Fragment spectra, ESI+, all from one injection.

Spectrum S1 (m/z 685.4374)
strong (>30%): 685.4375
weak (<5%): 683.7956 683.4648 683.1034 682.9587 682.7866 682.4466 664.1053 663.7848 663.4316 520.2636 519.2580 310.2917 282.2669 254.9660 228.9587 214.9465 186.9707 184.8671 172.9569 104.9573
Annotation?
Ion formula probably C42H63NaO4P+. Another ion of the same compound would help confirm this. RT = 7.2 min

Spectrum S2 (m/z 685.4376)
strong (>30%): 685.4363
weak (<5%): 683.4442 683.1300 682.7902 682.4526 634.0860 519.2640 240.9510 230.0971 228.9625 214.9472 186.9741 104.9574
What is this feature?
Ion formula probably C42H63NaO4P+. Another ion of the same compound would help confirm this. RT = 7.2 min

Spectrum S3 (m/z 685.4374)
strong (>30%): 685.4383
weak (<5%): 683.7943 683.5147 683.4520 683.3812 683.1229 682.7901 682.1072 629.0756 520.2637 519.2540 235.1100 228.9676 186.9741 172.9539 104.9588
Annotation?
Ion formula probably C42H63NaO4P+. Another ion of the same compound would help confirm this. RT = 7.3 min

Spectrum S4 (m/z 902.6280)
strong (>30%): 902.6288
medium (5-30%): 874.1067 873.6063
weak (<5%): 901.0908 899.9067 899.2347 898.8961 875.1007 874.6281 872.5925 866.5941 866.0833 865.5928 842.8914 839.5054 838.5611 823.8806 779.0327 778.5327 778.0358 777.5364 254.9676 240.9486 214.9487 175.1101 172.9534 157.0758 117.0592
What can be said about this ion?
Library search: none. No formula scored well. Neutral losses: CO to 874.6281. Small ions: 157.0758 C10H9N2+. RT = 7.5 min

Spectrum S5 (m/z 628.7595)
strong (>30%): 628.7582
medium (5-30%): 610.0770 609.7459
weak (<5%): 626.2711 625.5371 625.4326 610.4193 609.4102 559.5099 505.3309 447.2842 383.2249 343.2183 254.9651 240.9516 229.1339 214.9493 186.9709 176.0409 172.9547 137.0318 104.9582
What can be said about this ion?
Likely inorganic or metal-containing ion. This scan alone may not settle the call. RT = 7.6 min

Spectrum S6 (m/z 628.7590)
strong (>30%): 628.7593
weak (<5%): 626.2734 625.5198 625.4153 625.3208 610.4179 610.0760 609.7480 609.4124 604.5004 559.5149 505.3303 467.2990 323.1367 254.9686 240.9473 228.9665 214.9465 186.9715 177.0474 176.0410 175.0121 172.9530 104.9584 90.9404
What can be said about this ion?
Likely inorganic or metal-containing ion. This scan alone may not settle the call. RT = 7.7 min

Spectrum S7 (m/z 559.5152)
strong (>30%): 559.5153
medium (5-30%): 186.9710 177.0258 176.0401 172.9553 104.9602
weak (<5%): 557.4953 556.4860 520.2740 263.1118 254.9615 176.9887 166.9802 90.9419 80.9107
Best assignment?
Likely inorganic or metal-containing ion. This scan alone may not settle the call. RT = 8.2 min

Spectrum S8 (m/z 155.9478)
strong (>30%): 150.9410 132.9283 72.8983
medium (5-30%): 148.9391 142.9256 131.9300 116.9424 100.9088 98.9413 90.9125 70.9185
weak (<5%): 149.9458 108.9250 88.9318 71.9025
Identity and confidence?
Likely inorganic or metal-containing ion. RT = 9.5 min

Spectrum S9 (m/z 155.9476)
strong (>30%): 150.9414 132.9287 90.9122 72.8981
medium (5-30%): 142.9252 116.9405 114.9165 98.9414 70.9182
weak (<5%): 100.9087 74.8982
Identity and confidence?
Likely inorganic or metal-containing ion. RT = 9.5 min

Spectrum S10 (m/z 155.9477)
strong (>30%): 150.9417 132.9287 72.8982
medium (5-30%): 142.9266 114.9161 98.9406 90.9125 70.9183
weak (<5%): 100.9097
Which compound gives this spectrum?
Likely inorganic or metal-containing ion. RT = 9.5 min

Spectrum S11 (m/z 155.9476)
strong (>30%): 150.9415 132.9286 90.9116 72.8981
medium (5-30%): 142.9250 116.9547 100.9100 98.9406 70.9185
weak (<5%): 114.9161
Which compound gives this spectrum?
Likely inorganic or metal-containing ion. RT = 9.5 min

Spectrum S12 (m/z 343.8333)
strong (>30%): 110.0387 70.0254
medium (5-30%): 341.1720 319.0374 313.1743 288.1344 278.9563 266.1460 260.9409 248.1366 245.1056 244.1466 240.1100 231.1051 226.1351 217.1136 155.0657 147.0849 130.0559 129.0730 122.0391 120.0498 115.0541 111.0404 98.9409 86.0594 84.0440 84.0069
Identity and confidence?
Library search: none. No formula scored well. Small ions: 115.0541 C9H7+, 86.0594 C4H8NO+, 84.0440 C4H6NO+. RT = 9.6 min

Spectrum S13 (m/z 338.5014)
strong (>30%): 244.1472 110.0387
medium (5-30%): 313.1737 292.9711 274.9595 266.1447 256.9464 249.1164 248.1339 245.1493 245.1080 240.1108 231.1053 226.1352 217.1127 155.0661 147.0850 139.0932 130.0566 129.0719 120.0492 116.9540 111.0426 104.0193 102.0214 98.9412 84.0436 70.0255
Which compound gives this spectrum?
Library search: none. No formula scored well. Small ions: 84.0436 C4H6NO+. RT = 9.6 min

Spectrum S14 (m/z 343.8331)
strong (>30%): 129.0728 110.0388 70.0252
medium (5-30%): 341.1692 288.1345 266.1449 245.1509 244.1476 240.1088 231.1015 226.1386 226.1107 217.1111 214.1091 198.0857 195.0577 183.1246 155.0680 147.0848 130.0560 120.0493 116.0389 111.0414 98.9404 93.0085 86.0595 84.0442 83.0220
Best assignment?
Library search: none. No formula scored well. Small ions: 86.0595 C4H8NO+, 84.0442 C4H6NO+. RT = 9.7 min

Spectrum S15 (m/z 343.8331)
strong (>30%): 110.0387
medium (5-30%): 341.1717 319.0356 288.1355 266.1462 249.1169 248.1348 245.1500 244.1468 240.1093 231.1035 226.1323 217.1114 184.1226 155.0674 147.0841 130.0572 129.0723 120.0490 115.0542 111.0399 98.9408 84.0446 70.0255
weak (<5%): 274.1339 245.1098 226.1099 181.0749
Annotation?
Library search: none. No formula scored well. Small ions: 115.0542 C9H7+, 84.0446 C4H6NO+. RT = 9.7 min

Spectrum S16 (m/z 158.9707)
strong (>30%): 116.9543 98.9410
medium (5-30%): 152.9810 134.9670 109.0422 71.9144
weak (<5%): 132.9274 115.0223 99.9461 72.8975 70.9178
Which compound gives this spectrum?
Likely inorganic or metal-containing ion. RT = 9.7 min

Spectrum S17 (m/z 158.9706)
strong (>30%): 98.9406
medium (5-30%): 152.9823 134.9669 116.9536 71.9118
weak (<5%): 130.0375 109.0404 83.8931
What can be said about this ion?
Likely inorganic or metal-containing ion. RT = 9.8 min

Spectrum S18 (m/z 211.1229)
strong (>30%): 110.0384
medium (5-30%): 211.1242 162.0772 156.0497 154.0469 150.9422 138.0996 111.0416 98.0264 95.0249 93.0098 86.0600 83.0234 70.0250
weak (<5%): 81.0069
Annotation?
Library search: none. No formula scored well. RT = 9.8 min

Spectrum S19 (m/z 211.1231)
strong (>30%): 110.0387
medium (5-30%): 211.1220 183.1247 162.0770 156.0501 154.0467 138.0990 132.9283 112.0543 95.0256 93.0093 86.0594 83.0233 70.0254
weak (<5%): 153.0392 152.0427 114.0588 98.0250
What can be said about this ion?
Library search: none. No formula scored well. RT = 9.8 min

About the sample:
Organism: Paenibacillus
Mass spectrometer: impact HD
Treatment: coffee extract
Time: 48 h
Medium: BHI
Material: bacterial culture extract
Title: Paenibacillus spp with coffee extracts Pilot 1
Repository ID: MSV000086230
